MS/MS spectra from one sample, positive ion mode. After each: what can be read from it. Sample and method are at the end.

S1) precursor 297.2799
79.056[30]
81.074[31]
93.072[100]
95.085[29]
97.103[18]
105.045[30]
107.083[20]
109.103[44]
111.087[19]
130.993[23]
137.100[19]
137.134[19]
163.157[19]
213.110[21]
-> The ion is C19H37O2+. Much of the strong signal is not assigned to this ion. Observed at 4.7 min.

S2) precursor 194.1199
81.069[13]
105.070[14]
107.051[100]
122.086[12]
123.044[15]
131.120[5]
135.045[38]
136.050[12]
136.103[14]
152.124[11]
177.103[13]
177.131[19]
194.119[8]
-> Best ion formula, uncertain: C11H16NO2+. Estimated probability 0.81. Observed at 6.0 min.
Annotated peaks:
194.119 = precursor
135.045 = C8H7O2+ (loss of C3H9N)
123.044 = C7H7O2+ (loss of C4H9N)
107.051 = C7H7O+ (loss of C4H9NO)
105.070 = C8H9+ (loss of C3H7NO2)
81.069 = C6H9+

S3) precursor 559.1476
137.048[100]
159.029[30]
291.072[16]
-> Best ion formula, uncertain: C20H24N8NaO10+. This scan alone may not settle the call. Estimated probability 0.76. Observed at 0.8 min.
Candidates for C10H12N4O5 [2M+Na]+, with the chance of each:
Inosine, O=c1nc[nH]c2c1ncn2C1OC(CO)C(O)C1O, p=30%
other, p=70%

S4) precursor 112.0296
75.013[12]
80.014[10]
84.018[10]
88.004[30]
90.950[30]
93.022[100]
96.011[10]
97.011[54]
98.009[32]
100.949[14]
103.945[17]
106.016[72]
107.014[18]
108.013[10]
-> Fragments with one fitting formula: 96.011 C4H2NO2+. Observed at 6.7 min.

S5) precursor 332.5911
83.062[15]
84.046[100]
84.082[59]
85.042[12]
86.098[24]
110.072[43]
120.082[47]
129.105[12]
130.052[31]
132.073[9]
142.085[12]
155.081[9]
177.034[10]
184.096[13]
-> Fragments with one fitting formula: 86.098 C5H12N+, 85.042 C3H5N2O+, 84.082 C5H10N+, 83.062 C4H7N2+. Often a marker: 86.098 (leucine or isoleucine immonium), 84.082 (lysine or pipecolate immonium); isomers are possible. Observed at 2.2 min.

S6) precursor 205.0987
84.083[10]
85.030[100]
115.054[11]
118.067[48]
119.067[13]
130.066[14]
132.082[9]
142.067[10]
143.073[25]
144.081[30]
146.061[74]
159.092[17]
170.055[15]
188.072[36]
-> [M+H]+ of C11H12N2O2, probably Tryptophan, NC(Cc1c[nH]c2ccccc12)C(=O)O. Likely class: Indoles and derivatives. Estimated probability 0.78. Observed at 0.7 min.
Annotated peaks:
188.072 = C11H10NO2+ (loss of NH3)
159.092 = C10H11N2+ tryptophan immonium
146.061 = C9H8NO+ (loss of C2H5NO)
144.081 = C10H10N+ (loss of CH3NO2)
142.067 = C10H8N+ (loss of CH5NO2)
132.082 = C9H10N+ (*Cc1c[nH]c2ccccc12)
130.066 = C9H8N+ indolylmethyl (quinolinium)
118.067 = C8H8N+ (*c1c[nH]c2ccccc12)
115.054 = C9H7+ (loss of C2H6N2O2)
85.030 = C4H5O2+
84.083 = C5H10N+
Candidates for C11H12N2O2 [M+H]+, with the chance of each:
Tryptophan, NC(Cc1c[nH]c2ccccc12)C(=O)O, p=78%
other, p=22%

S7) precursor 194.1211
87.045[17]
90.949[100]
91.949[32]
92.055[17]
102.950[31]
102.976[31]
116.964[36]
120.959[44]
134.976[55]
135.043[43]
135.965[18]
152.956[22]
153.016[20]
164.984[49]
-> Fragments with one fitting formula: 87.045 C4H7O2+. Observed at 1.5 min.

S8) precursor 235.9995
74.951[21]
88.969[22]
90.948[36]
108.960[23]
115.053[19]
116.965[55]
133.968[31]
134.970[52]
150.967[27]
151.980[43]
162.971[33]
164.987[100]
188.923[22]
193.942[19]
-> Formula candidates: C5H11KNO5S+, score 0.13. Observed at 7.0 min.

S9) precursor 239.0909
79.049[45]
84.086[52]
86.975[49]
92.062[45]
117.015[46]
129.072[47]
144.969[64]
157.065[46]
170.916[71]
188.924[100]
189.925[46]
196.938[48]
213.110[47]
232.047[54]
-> No annotation. Observed at 1.2 min.

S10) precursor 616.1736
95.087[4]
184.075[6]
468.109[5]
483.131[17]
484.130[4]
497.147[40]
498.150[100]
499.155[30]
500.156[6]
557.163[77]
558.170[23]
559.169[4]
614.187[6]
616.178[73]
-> Formula candidates: C29H30NO14+, score 0.08. Observed at 4.1 min.

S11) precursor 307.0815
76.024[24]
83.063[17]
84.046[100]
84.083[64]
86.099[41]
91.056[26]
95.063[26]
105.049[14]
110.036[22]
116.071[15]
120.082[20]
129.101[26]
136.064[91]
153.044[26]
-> Fragments with one fitting formula: 116.071 C5H10NO2+, 86.099 C5H12N+, 84.083 C5H10N+, 83.063 C4H7N2+. Often a marker: 86.099 (leucine or isoleucine immonium), 84.083 (lysine or pipecolate immonium); isomers are possible. Observed at 2.2 min.

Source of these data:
Sample origin: Mus musculus
MS platform: maXis
This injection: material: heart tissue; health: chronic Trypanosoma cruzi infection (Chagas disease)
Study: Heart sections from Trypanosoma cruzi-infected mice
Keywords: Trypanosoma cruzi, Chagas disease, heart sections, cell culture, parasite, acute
